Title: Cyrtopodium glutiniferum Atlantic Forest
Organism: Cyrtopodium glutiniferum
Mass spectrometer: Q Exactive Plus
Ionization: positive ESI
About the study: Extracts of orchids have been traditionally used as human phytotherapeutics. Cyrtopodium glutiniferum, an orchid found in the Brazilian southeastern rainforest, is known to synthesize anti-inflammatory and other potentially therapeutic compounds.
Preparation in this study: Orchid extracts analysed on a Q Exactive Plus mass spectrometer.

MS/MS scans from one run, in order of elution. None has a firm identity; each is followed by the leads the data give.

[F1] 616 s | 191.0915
87.0447 100 C4H7O2+
105.0552 23 C4H9O3+ loss of C4H6O2
119.0861 19
133.0652 14
69.0343 13 C4H5O+
91.0549 12 C7H7+
105.0704 9
133.1016 9
173.1328 7
88.0481 6
131.0860 4
107.0862 4
135.0807 4
121.1017 4
145.1014 4
109.1017 4
131.0495 3
109.0654 3
Call: Ion C8H15O5+, likely [M+H]+ of C8H14O5; structure open.

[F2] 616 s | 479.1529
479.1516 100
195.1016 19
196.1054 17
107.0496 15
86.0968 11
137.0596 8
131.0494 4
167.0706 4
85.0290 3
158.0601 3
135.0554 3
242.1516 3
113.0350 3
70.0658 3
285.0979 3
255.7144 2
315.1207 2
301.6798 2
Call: Small ions: 131.0494 C9H7O+, 113.0350 C4H5N2O2+, 107.0496 C7H7O+, 86.0968 C5H12N+, 85.0290 C4H5O2+, 70.0658 C4H8N+. Ranked ion formulas (unconfirmed): C19H23N6O9+, score 0.13.

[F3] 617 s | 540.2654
257.1752 100 C14H25O4+
239.1646 64 C14H23O3+
95.0862 56 C7H11+
275.1862 54 C14H27O5+
129.0551 35 C6H9O3+
221.1542 31 C14H21O2+
101.0603 29 C5H9O2+
203.1438 24 C14H19O+
175.1488 23 C13H19+
168.0657 22 C8H10NO3+
67.0550 21 C5H7+
109.1018 19 C8H13+
119.0859 19 C9H11+
137.0598 18 C8H9O2+
93.0704 17 C7H9+
113.0962 15 C7H13O+
133.1017 14 C10H13+
111.0446 14 C6H7O2+
Call: Best ion formula, uncertain: C23H42NO13+.

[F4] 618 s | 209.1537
149.0602 100
191.1067 98
121.0653 84 C8H9O+ loss of C5H12O
106.0420 68 C7H6O+•
91.0549 57 C7H7+
149.0966 57 C10H13O+ loss of C3H8O
163.1120 53 C11H15O+ loss of C2H6O
177.0549 51
93.0705 46 C7H9+
125.0602 44 C7H9O2+ loss of C6H12
109.0654 43 C7H9O+
145.1015 40 C11H13+ loss of C2H8O2
209.1510 39
93.0342 36 C6H5O+
95.0498 36 C6H7O+
181.0862 34
107.0861 33 C8H11+
97.0654 31 C6H9O+
Call: Ion formula C13H21O2+; adduct and structure open. Possibly formed in the source.

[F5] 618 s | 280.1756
227.1279 100 C12H19O4+ loss of 2 H2O + NH3
245.1379 92
125.0965 83 C8H13O+
97.1018 71 C7H13+
189.1126 70 C9H17O4+ loss of C3H9NO2
263.1645 65
251.0916 57
221.0810 51
181.0499 40
207.0663 39
107.0861 32 C8H11+
67.0551 31 C5H7+
81.0705 30 C6H9+
83.0862 27 C6H11+
149.0236 26
193.0862 24
228.1313 23
137.0597 23 C8H9O2+
Call: Tentatively the lipid MG 9:1;O2 (C12H22O6, [M+NH4]+).

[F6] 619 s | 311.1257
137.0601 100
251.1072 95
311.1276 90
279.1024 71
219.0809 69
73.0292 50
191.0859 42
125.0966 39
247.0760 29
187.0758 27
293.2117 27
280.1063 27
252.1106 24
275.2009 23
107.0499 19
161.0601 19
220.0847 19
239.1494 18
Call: Small ions: 125.0966 C8H13O+, 107.0499 C7H7O+, 73.0292 C3H5O2+.

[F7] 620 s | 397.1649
137.0601 100 C8H9O2+
273.1124 69 C16H17O4+
106.0508 38
81.0707 36 C6H9+
380.2437 34
60.0451 30
85.0290 29 C4H5O2+
107.0859 29 C8H11+
217.1591 25 C15H21O+
213.0904 24
105.0702 24 C8H9+
107.0498 24 C7H7O+
133.1015 22 C10H13+
125.0961 22 C8H13O+
95.0861 21 C7H11+
161.0959 21 C11H13O+
91.0546 20 C7H7+
119.0854 19 C9H11+
Call: Ion C23H25O6+, likely [M+H]+ of C23H24O6; structure open.

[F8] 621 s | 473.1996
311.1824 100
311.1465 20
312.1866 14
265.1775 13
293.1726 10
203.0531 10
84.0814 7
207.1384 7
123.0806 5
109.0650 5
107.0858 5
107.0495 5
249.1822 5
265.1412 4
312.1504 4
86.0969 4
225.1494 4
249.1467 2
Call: Ion formula C20H34NaO11+; adduct and structure open. This scan alone may not settle the call.

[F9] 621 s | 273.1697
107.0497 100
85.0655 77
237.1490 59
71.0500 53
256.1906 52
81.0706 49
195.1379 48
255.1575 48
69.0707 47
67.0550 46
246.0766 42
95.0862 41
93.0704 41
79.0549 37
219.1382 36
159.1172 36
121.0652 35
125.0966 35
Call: Precursor loses 2 H2O to 237.1490, 3 H2O to 219.1382. Small ions: 125.0966 C8H13O+, 95.0862 C7H11+, 93.0704 C7H9+, 85.0655 C5H9O+, 81.0706 C6H9+, 79.0549 C6H7+.

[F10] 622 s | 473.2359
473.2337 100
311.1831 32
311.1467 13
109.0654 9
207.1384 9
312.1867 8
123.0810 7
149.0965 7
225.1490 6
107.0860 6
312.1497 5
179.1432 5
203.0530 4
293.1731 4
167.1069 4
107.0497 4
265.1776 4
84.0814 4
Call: Precursor loses C6H10O5 to 311.1831, C6H12O6 to 293.1731. Small ions: 149.0965 C10H13O+, 123.0810 C8H11O+, 109.0654 C7H9O+, 107.0860 C8H11+, 107.0497 C7H7O+, 84.0814 C5H10N+.

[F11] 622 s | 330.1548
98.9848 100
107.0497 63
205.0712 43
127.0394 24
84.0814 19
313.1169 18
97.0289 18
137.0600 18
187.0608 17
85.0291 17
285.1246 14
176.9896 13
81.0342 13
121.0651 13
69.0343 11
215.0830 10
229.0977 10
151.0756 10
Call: Small ions: 127.0394 C6H7O3+, 121.0651 C8H9O+, 107.0497 C7H7O+, 97.0289 C5H5O2+, 85.0291 C4H5O2+, 84.0814 C5H10N+, 81.0342 C5H5O+.

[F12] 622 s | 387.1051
192.0396 100 C8H9NaO4+•
387.1049 100 C18H20NaO8+ (precursor)
85.0291 44 C4H5O2+
127.0394 40 C6H7O3+
105.0188 33 C3H5O4+
145.0500 15 C6H9O4+
231.0501 14 C9H11O7+
97.0290 14 C5H5O2+
69.0343 13 C4H5O+
87.0083 13 C3H3O3+
249.0609 13 C9H13O8+
109.0290 13 C6H5O2+
193.0450 12
177.0160 9 C7H6NaO4+
203.0714 9 C12H11O3+
159.0293 8 C6H7O5+
81.0342 8 C5H5O+
107.0497 7 C7H7O+
Call: Best ion formula, uncertain: C18H20NaO8+.

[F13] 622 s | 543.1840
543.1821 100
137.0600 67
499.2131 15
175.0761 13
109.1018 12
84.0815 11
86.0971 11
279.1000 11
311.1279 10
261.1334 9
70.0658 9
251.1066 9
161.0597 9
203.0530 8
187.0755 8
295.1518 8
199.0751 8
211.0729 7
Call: Small ions: 109.1018 C8H13+, 86.0971 C5H12N+, 84.0815 C5H10N+, 70.0658 C4H8N+.

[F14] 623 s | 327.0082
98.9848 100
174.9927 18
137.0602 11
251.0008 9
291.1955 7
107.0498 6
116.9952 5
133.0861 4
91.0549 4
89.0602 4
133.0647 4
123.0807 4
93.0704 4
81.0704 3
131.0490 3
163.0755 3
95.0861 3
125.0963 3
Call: Best ion formula, uncertain: C9H19Cl3O4P+.

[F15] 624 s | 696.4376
89.0604 100 C4H9O2+ from *CCOCCO
133.0863 45 C6H13O3+ from *CCOCCOCCO
696.4399 33 C30H66NO16+ (precursor)
679.4124 29 C30H63O16+ loss of NH3
177.1129 20 C8H17O4+ from *CCOCCOCCOCCO
138.0553 19
87.0448 17 C4H7O2+
204.0869 16 C8H14NO5+
680.4167 14
126.0553 12
107.0494 8 C7H7O+
107.0705 7 C4H11O3+ from *OCCOCCO
168.0660 7 C8H10NO3+
144.0659 6
186.0761 5 C8H12NO4+
84.0448 3
131.0704 3
221.1393 3
Call: Likely HO-PEG15-OH, OCCOCCOCCOCCOCCOCCOCCOCCOCCOCCOCCOCCOCCOCCOCCO (C30H62O16, [M+NH4]+). Likely class: Organooxygen compounds.
Ranked candidates for C30H62O16 [M+NH4]+: HO-PEG15-OH, OCCOCCOCCOCCOCCOCCOCCOCCOCCOCCOCCOCCOCCOCCOCCO, p=72%; something else, p=28%

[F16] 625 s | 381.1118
123.0445 100 C7H7O2+
306.0800 48 C15H16NO4S+ loss of C2H5NO2
278.0852 44 C14H16NO3S+
163.0215 42 C9H7OS+
169.0322 29 C8H9O2S+
243.0439 21 C9H11N2O4S+
195.0478 17 C10H11O2S+
298.0750 17 C13H16NO5S+ loss of C4H5NO
381.1124 14 C17H21N2O6S+ (precursor)
107.0496 13 C7H7O+
307.0828 12
137.0601 11 C8H9O2+
279.0881 10
124.0480 10
223.0428 9 C11H11O3S+
84.0451 9 C4H6NO+
130.0504 8 C5H8NO3+
95.0498 7 C6H7O+
Call: Best ion formula, uncertain: C17H21N2O6S+.

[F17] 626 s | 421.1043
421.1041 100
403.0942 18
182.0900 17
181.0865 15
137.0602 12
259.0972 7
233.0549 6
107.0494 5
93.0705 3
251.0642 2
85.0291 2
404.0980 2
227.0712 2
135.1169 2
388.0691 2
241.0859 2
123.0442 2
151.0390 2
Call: Precursor loses H2O to 403.0942. Ranked ion formulas (unconfirmed): C17H22N2NaO7S+, score 0.63. If right, neutral C17H22N2O7S, [M+Na]+. If C17H22N2NaO7S+: assigned ions: 403.0942 C17H20N2NaO6S+, 241.0859 C7H17N2O5S+, 233.0549 C9H10N2NaO4+, 181.0865 C10H13O3+, 151.0390 C8H7O3+, 137.0602 C8H9O2+, 135.1169 C10H15+, 123.0442 C7H7O2+, 107.0494 C7H7O+, 93.0705 C7H9+, 85.0291 C4H5O2+.

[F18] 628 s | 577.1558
313.0712 100 C17H13O6+
577.1561 24 C27H29O14+ (precursor)
314.0745 22
283.0607 21 C16H11O5+
295.0607 20 C17H11O5+
284.0676 16
559.1459 14 C27H27O13+ loss of H2O
337.0712 11 C19H13O6+
103.0396 9 C4H7O3+
271.0605 9 C15H11O5+
560.1494 7
85.0291 6 C4H5O2+
127.0395 5 C6H7O3+
379.0818 4 C21H15O7+
99.0447 4 C5H7O2+
397.0926 4 C21H17O8+
415.1028 4
296.0641 4
Call: Tentatively Vitexin 6''-(3-hydroxy-3-methylglutarate), CC(O)(CC(=O)O)CC(=O)OCC1OC(c2c(O)cc(O)c3c(=O)cc(-c4ccc(O)cc4)oc23)C(O)C(O)C1O or a related isomer (C27H28O14, [M+H]+). Likely class: Flavonoids.
Ranked candidates for C27H28O14 [M+H]+: Vitexin 6''-(3-hydroxy-3-methylglutarate), CC(O)(CC(=O)O)CC(=O)OCC1OC(c2c(O)cc(O)c3c(=O)cc(-c4ccc(O)cc4)oc23)C(O)C(O)C1O, p=34%; something else, p=66%

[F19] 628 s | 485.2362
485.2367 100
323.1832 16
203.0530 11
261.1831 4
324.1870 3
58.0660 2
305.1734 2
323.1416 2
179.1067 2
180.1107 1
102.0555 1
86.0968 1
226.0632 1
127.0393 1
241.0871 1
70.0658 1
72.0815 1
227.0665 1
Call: Ion C22H38NaO10+, likely [M+Na]+ of C22H38O10; structure open.

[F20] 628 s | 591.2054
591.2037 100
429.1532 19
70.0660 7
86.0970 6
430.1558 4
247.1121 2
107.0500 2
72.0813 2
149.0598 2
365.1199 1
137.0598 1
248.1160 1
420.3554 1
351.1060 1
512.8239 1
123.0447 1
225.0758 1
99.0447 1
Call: Precursor loses C6H10O5 to 429.1532. Small ions: 123.0447 C7H7O2+, 107.0500 C7H7O+, 99.0447 C5H7O2+, 86.0970 C5H12N+, 72.0813 C4H10N+.

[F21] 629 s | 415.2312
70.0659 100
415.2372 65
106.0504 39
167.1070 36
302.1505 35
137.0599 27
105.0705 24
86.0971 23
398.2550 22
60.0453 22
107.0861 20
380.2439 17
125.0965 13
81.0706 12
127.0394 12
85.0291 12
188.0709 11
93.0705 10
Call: Small ions: 127.0394 C6H7O3+, 125.0965 C8H13O+, 107.0861 C8H11+, 106.0504 C3H8NO3+, 105.0705 C8H9+, 93.0705 C7H9+, 86.0971 C5H12N+, 85.0291 C4H5O2+, 81.0706 C6H9+, 70.0659 C4H8N+.

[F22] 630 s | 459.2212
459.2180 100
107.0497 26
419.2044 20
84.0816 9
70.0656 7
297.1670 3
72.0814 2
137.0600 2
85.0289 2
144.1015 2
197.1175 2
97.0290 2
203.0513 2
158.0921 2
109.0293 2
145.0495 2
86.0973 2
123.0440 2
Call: Small ions: 109.0293 C6H5O2+, 107.0497 C7H7O+, 97.0290 C5H5O2+, 85.0289 C4H5O2+, 84.0816 C5H10N+, 72.0814 C4H10N+, 70.0656 C4H8N+.

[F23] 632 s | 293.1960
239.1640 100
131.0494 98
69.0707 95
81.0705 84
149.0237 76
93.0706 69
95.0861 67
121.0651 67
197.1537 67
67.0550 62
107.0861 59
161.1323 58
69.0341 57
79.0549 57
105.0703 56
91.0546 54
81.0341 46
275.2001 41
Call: Precursor loses 3 H2O to 239.1640. Small ions: 93.0706 C7H9+, 91.0546 C7H7+, 81.0705 C6H9+, 81.0341 C5H5O+, 79.0549 C6H7+, 69.0341 C4H5O+.

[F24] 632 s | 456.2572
456.2590 100 C21H39NNaO8+ (precursor)
351.2147 17 C18H32NaO5+
438.2473 12 C21H37NNaO7+ loss of H2O
394.2570 10 C20H37NNaO5+ loss of CH2O3
413.2161 7 C19H34NaO8+ loss of C2H5N
369.2259 5 C18H34NaO6+ loss of C3H5NO2
439.2510 4
352.2186 3
395.2596 2
128.0323 2 C3H7NNaO3+
333.2038 1
420.2357 1
339.1794 1 C16H28NaO6+
370.2300 1
376.2477 1 C20H35NNaO4+ loss of CH4O4
84.0816 1 C5H10N+
350.2329 1
303.1067 1 C11H20NaO8+
Call: Ion C21H39NNaO8+, likely [M+Na]+ of C21H39NO8; structure open.

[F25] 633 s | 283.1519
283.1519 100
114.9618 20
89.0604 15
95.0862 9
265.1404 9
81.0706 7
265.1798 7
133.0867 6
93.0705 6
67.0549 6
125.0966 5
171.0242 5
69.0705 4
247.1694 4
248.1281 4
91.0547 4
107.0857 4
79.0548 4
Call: Small ions: 133.0867 C6H13O3+, 125.0966 C8H13O+, 107.0857 C8H11+, 95.0862 C7H11+, 93.0705 C7H9+, 91.0547 C7H7+, 89.0604 C4H9O2+, 81.0706 C6H9+, 79.0548 C6H7+, 69.0705 C5H9+, 67.0549 C5H7+.
